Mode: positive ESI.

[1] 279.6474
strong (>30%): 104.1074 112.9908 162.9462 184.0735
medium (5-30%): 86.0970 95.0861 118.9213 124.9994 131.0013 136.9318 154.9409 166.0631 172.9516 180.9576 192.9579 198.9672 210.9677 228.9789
Reads as inorganic or metal-containing ion. A better scan would help confirm this. Elutes at 6.9 min.

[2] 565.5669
strong (>30%): 282.2799 [C18H36NO+] 310.3119 [C20H40NO+]
medium (5-30%): 184.8881 281.2959 [C18H37N2+] 283.2837 298.3528 299.3067 [C18H39N2O+] 300.3077 309.3270 [C20H41N2+] 311.3140 327.3366 [C20H43N2O+] 401.2613 563.3661 565.5608
weak (<5%): 467.3743
Tentatively N-[2-(hexadecanoylamino)ethyl]octadecanamide, CCCCCCCCCCCCCCCCCC(=O)NCCNC(=O)CCCCCCCCCCCCCCC or a related isomer (C36H72N2O2, [M+H]+). Likely class: Fatty Acyls. Elutes at 9.7 min.
Ranked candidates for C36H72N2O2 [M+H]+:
N-[2-(hexadecanoylamino)ethyl]octadecanamide, CCCCCCCCCCCCCCCCCC(=O)NCCNC(=O)CCCCCCCCCCCCCCC (0.42)
something else (0.58)

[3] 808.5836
strong (>30%): 184.0732 808.5861 [C44H84NNaO8P+ precursor]
medium (5-30%): 146.9803 185.0767 208.0003 603.5378 625.5215 [C41H69O4+] 626.5178 749.5095 [C41H75NaO8P+ (loss of C3H9N)] 750.5083 [C40H74NNaO8P+ (loss of C4H10)] 752.5391
weak (<5%): 86.0969 [C5H12N+] 263.2406 452.9904 604.5295 806.5662
Tentative composition C44H84NNaO8P+. Likely class: Glycerophospholipids. This ion alone may not settle the call. Elutes at 8.6 min.

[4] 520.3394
strong (>30%): 146.9815 184.0735 [C5H15NO4P+] 313.2743 [C19H37O3+]
medium (5-30%): 86.0973 [C5H12N+] 104.1070 [C5H14NO+] 124.9997 [C2H6O4P+] 185.0771 314.2783 459.2481 460.2547 502.3274 518.3215 520.3403 [C26H51NO7P+ precursor]
weak (<5%): 257.2463 258.1078 337.2737 [C21H37O3+]
Tentatively the lipid LPC 18:2 (C26H50NO7P, [M+H]+). Elutes at 6.9 min.

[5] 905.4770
strong (>30%): 227.1025 [C10H15N2O4+] 326.1717 [C15H24N3O5+] 491.2499 735.3738
medium (5-30%): 199.1078 [C9H15N2O3+] 217.1349 [C13H17N2O+] 245.1296 [C14H17N2O2+] 265.1555 [C14H21N2O3+] 268.1661 [C13H22N3O3+] 327.1732 471.2238 492.2556 570.2894 [C24H40N7O9+] 641.3338 736.3780 737.3798 740.3921 905.4786 [C46H65N8O11+ precursor]
Likely CC(NC(=O)C(N)C(C)C)C(=O)N1CCCC1C(=O)NC(Cc1ccccc1)C(=O)N1CCCC1C(=O)NC(CCC(=O)O)C(=O)NC(C(=O)NC(Cc1ccccc1)C(=O)O)C(C)C or a close isomer (C46H64N8O11, [M+H]+). Likely class: Carboxylic acids and derivatives. Elutes at 4.7 min.
Ranked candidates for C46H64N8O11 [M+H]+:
CC(NC(=O)C(N)C(C)C)C(=O)N1CCCC1C(=O)NC(Cc1ccccc1)C(=O)N1CCCC1C(=O)NC(CCC(=O)O)C(=O)NC(C(=O)NC(Cc1ccccc1)C(=O)O)C(C)C (0.78)
something else (0.22)

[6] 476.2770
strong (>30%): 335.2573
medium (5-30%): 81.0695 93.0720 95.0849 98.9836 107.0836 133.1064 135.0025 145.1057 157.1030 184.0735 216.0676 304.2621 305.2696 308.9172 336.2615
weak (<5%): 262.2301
Composition C23H43NO7P+; not identified further. A better scan would help confirm this. Elutes at 6.5 min.

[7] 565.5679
strong (>30%): 282.2795 [C18H36NO+] 310.3105 [C20H40NO+]
medium (5-30%): 281.2964 [C18H37N2+] 283.2840 299.3056 [C18H39N2O+] 309.3270 [C20H41N2+] 311.3132 327.3380 [C20H43N2O+] 565.5628 [C36H73N2O2+ precursor]
weak (<5%): 284.2853 300.3091 301.3106 312.3153 328.3399 563.3789
Tentatively N-[2-(hexadecanoylamino)ethyl]octadecanamide, CCCCCCCCCCCCCCCCCC(=O)NCCNC(=O)CCCCCCCCCCCCCCC or a related isomer (C36H72N2O2, [M+H]+). Likely class: Fatty Acyls. Elutes at 9.8 min.
Ranked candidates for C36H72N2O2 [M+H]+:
N-[2-(hexadecanoylamino)ethyl]octadecanamide, CCCCCCCCCCCCCCCCCC(=O)NCCNC(=O)CCCCCCCCCCCCCCC (0.43)
something else (0.57)

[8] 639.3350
strong (>30%): 257.0272 [C8H10NaO8+] 383.3151 639.3351 [C31H52NaO12+ precursor]
medium (5-30%): 95.0874 109.1018 [C8H13+] 151.0012 [C5H4NaO4+] 258.0294 267.2655 283.2629 [C18H35O2+] 311.2938 384.3211 405.2982 [C23H42NaO4+] 406.3036
weak (<5%): 85.1023 123.0415 137.1321 385.3229 477.2863
Tentatively CCCCCCCCCCCCCCCCCC(=O)OCC(COC(=O)C(OC(C)=O)C(OC(C)=O)C(=O)O)OC(C)=O or a related isomer (C31H52O12, [M+Na]+). Likely class: Carboxylic acids and derivatives. Elutes at 9.5 min.
Ranked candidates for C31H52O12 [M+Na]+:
CCCCCCCCCCCCCCCCCC(=O)OCC(COC(=O)C(OC(C)=O)C(OC(C)=O)C(=O)O)OC(C)=O (0.63)
CCCCCCCCCCCCCCCCCC(=O)OCC(COC(C)=O)OC(=O)C(OC(C)=O)C(OC(C)=O)C(=O)O (in silico) (0.03)
something else (0.34)

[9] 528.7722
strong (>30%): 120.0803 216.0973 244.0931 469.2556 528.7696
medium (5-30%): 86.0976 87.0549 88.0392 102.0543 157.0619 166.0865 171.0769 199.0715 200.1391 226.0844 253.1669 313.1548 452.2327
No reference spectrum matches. No confident formula. By mass alone: 171.0769 C7H11N2O3+, 88.0392 C3H6NO2+, 87.0549 C3H7N2O+. Elutes at 4.6 min.

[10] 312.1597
strong (>30%): 131.0493 [C9H7O+] 141.0703 [C11H9+] 169.0650 [C12H9O+] 197.0599 [C13H9O2+] 227.0701 [C14H11O3+ from *C(=O)C=CC=CC=Cc1ccc2c(c1)OCO2]
medium (5-30%): 103.0541 [C8H7+] 112.0757 [C6H10NO+ from *C(=O)N1CCCCC1] 138.0910 [C8H12NO+ from *C=CC(=O)N1CCCCC1] 142.0737 161.0592 [C10H9O2+] 170.0686 199.0751 [C13H11O2+ from *C=CC=CC=Cc1ccc2c(c1)OCO2] 228.0737
weak (<5%): 132.0528 135.0467 159.0449 164.1066 198.0637
[M+H]+ of C19H21NO3, probably Piperettine, O=C(C=CC=CC=Cc1ccc2c(c1)OCO2)N1CCCCC1. Elutes at 6.6 min.
Ranked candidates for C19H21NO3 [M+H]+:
Piperettine, O=C(C=CC=CC=Cc1ccc2c(c1)OCO2)N1CCCCC1 (0.71)
something else (0.29)

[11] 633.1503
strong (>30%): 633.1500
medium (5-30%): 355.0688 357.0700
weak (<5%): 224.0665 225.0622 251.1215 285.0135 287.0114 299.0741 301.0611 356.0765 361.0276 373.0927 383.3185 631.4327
Reads as siloxane background ion. A better scan would help confirm this. Elutes at 9.6 min.

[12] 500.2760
strong (>30%): 361.2749
medium (5-30%): 105.0716 119.0844 120.9646 121.1010 [C9H13+] 129.0574 131.0862 [C10H11+] 133.1020 [C10H13+] 135.1175 [C10H15+] 147.1149 164.0070 203.1810 269.2288 330.2774 [C20H37NNaO+] 337.2751 [C21H37O3+] 362.2798 445.2305 457.2366
Tentatively the lipid LPE 18:2 (C23H44NO7P, [M+Na]+). Elutes at 6.7 min.

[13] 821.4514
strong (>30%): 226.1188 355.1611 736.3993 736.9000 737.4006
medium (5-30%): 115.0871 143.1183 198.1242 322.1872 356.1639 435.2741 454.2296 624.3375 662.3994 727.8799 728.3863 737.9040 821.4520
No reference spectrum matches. No confident formula. By mass alone: 143.1183 C7H15N2O+, 115.0871 C5H11N2O+. Elutes at 4.7 min.

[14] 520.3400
strong (>30%): 184.0737 [C5H15NO4P+]
medium (5-30%): 86.0960 [C5H12N+] 104.1077 [C5H14NO+] 146.9822 185.0755 313.2731 337.2738 [C21H37O3+] 339.2901 [C21H39O3+] 459.2440 520.3376 [C26H51NO7P+ precursor]
weak (<5%): 95.0863 125.0004 [C2H6O4P+] 314.2787 502.3276 518.3170
Tentatively the lipid LPC 18:2 (C26H50NO7P, [M+H]+). Elutes at 7.0 min.

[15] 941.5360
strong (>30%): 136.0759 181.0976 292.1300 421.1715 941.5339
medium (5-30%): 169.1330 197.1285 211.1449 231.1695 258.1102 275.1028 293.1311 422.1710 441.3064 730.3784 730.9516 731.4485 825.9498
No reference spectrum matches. No confident formula. By mass alone: 136.0759 C8H10NO+. Commonly read as 136.0759 (tyrosine immonium), though other structures fit. Elutes at 5.0 min.

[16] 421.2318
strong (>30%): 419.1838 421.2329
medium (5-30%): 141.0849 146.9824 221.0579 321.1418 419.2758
Tentative composition C18H39NaO7P+. A better scan would help confirm this. Some main peaks are unassigned, so the spectrum may be mixed. Elutes at 7.4 min.

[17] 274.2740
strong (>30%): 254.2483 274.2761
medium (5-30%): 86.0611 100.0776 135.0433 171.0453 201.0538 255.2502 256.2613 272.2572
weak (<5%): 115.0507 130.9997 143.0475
Composition C16H36NO2+; not identified further. A better scan would help confirm this. Elutes at 6.0 min.

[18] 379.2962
strong (>30%): 147.0802 [C10H11O+] 175.1131 273.1870 344.2597 [C22H34NO2+ (loss of H2O + NH3)] 361.2833
medium (5-30%): 72.0840 129.0698 [C10H9+] 135.0805 [C9H11O+] 151.0767 163.0763 [C10H11O2+] 175.0754 [C11H11O2+] 185.0960 [C13H13O+] 189.1276 [C13H17O+] 203.1066 [C13H15O2+] 245.1914 [C17H25O+] 290.2146 345.2634 362.2852
Tentative composition C22H39N2O3+. Elutes at 5.4 min.

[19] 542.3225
strong (>30%): 146.9819 [C2H5NaO4P+] 337.2740 [C21H37O3+] 483.2473 [C23H41NaO7P+ (loss of C3H9N)]
medium (5-30%): 86.0972 [C5H12N+] 338.2788 359.2555 [C21H36NaO3+] 484.2521 542.3204 [C26H50NNaO7P+ precursor]
weak (<5%): 81.0710 104.1073 [C5H14NO+] 109.1012 147.9854 164.9915 184.0722 240.1008 339.2818 360.2587 485.2551
Ion C26H50NNaO7P+, likely [M+Na]+ of C26H50NO7P; structure open. Likely class: Glycerophospholipids. Elutes at 6.7 min.

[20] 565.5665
strong (>30%): 282.2800 [C18H36NO+] 310.3109 [C20H40NO+]
medium (5-30%): 226.9535 281.2947 [C18H37N2+] 283.2810 299.3066 [C18H39N2O+] 300.3093 309.3266 [C20H41N2+] 311.3146 327.3393 401.2644 563.3817
weak (<5%): 123.0435 [C7H7O2+] 184.8901 298.3549 328.3461 565.5640 [C36H73N2O2+ precursor]
Tentatively N-[2-(hexadecanoylamino)ethyl]octadecanamide, CCCCCCCCCCCCCCCCCC(=O)NCCNC(=O)CCCCCCCCCCCCCCC or a related isomer (C36H72N2O2, [M+H]+). Likely class: Fatty Acyls. Elutes at 9.7 min.
Ranked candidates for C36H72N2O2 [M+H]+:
N-[2-(hexadecanoylamino)ethyl]octadecanamide, CCCCCCCCCCCCCCCCCC(=O)NCCNC(=O)CCCCCCCCCCCCCCC (0.43)
something else (0.57)

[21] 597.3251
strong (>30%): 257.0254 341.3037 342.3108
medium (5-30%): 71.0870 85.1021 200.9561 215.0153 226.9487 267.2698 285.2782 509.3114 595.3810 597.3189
Composition C29H50NaO11+; not identified further. A better scan would help confirm this. Elutes at 9.1 min.

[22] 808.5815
strong (>30%): 184.0734
medium (5-30%): 146.9822 [C2H5NaO4P+] 208.0004 603.5289 625.5165 626.5180 749.5072 750.5089 751.5202 808.5842 [C44H84NNaO8P+ precursor]
weak (<5%): 86.0968 185.0791 385.2390 604.5316 [C38H70NO4+] 624.4992 627.5260 629.5482 806.5605
Tentative composition C44H84NNaO8P+. This ion alone may not settle the call. Elutes at 9.3 min.

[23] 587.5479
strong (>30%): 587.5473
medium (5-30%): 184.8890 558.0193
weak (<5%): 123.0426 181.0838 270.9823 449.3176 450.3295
Composition C36H72N2NaO2+; not identified further. This ion alone may not settle the call. Elutes at 9.7 min.

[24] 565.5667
strong (>30%): 282.2802 [C18H36NO+] 310.3107 [C20H40NO+]
medium (5-30%): 281.2941 283.2819 299.3059 [C18H39N2O+] 300.3087 309.3272 [C20H41N2+] 311.3155 327.3358 328.3413 565.5695 [C36H73N2O2+ precursor]
weak (<5%): 184.8907 312.3205 563.3546
Tentative composition C36H73N2O2+. This spectrum alone may not be enough to confirm it. Elutes at 9.8 min.
Ranked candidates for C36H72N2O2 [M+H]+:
N-[2-(hexadecanoylamino)ethyl]octadecanamide, CCCCCCCCCCCCCCCCCC(=O)NCCNC(=O)CCCCCCCCCCCCCCC (0.11)
CCCCCCCCCCCCCCCC(=O)NCCN(CC)C(=O)CCCCCCCCCCCCCCC (in silico) (0.05)
something else (0.84)

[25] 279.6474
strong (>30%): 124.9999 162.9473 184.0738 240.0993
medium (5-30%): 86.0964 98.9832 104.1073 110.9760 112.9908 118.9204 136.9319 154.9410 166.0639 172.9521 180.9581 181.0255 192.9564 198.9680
Reads as inorganic or metal-containing ion. A better scan would help confirm this. Elutes at 6.7 min.

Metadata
Source given for the study: food metagenome
Instrument: maXis
Preparation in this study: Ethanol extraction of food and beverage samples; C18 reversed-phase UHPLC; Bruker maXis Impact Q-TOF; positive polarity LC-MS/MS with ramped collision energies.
Material: food and beverage
Method: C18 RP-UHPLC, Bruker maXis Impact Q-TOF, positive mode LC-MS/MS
Extract: ethanol
Data set: Global Foodomics dataset 3500
